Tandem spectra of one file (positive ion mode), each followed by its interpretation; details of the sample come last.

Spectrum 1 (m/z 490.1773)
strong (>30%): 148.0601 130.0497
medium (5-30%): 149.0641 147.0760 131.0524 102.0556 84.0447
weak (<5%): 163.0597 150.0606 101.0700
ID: Probably not a sample metabolite as such: magnesium adduct ion, MgC17H30N4O11+. Elutes at 0.3 min.

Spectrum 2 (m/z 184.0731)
strong (>30%): 124.9988 [C2H6O4P+] 98.9850 [H4O4P+]
medium (5-30%): 184.0706 166.0592 126.0089 116.9952 104.1070 [C5H14NO+] 86.0983
weak (<5%): 107.0501 84.0573
ID: [M]+ of C5H15NO4P; best candidate, uncertain: Phosphocholine, C[N+](C)(C)CCOP(=O)([O-])O. This spectrum alone may not be enough to confirm it. Elutes at 0.3 min.
Candidates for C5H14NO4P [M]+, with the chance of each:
  Phosphocholine, C[N+](C)(C)CCOP(=O)([O-])O, p=61%
  none of these, p=39%

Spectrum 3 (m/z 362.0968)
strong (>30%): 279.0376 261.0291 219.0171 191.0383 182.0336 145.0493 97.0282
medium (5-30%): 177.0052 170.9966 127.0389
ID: Mass differences fit C6H12O6 to 182.0336. Formula: undetermined. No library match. Elutes at 0.4 min.

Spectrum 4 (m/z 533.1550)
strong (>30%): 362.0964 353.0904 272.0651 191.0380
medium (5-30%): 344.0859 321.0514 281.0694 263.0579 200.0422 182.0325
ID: Mass differences fit C6H12O6 to 353.0904. Tentative formulas, best first: C20H29N4O11S+ (100% of fragment height). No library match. Elutes at 0.4 min.

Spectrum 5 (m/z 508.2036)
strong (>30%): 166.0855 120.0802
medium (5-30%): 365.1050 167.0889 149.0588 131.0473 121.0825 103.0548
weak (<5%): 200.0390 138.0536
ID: Low-mass fragments fit 120.0802 C8H10N+, 103.0548 C8H7+. Formula: undetermined. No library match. Elutes at 0.5 min.

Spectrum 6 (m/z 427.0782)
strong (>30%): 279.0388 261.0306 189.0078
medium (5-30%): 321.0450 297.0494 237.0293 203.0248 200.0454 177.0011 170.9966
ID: Tentative formulas, best first: C12H21N4O9P2+ (100% of fragment height). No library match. Elutes at 0.6 min.

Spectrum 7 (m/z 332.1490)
strong (>30%): 149.0601 [C9H9O2+] 105.0325 [C7H5O+]
medium (5-30%): 315.8900 314.8575 298.9620 294.9379 270.9173 247.0878 155.0368 150.0627
ID: [M+NH4]+ of C18H18O5; best candidate, uncertain: Diethylene glycol dibenzoate, O=C(OCCOCCOC(=O)c1ccccc1)c1ccccc1. This spectrum alone may not be enough to confirm it. Elutes at 2.2 min.
Candidates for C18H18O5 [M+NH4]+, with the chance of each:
  Diethylene glycol dibenzoate, O=C(OCCOCCOC(=O)c1ccccc1)c1ccccc1, p=59%
  none of these, p=41%

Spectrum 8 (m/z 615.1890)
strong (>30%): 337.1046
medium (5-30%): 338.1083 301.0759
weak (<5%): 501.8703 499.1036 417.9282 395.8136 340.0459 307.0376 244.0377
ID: Formula: undetermined. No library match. Elutes at 2.6 min.

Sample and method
Species: Homo sapiens
Mass spectrometer: maXis
Study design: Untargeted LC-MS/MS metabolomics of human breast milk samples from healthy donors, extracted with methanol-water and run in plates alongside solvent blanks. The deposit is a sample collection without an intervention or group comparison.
Material: breast milk
Extract: methanol-water (4:1)
Method: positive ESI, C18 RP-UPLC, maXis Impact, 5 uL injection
Clinical group: healthy
Tags: breast milk, GNPS, SEED CMI
MassIVE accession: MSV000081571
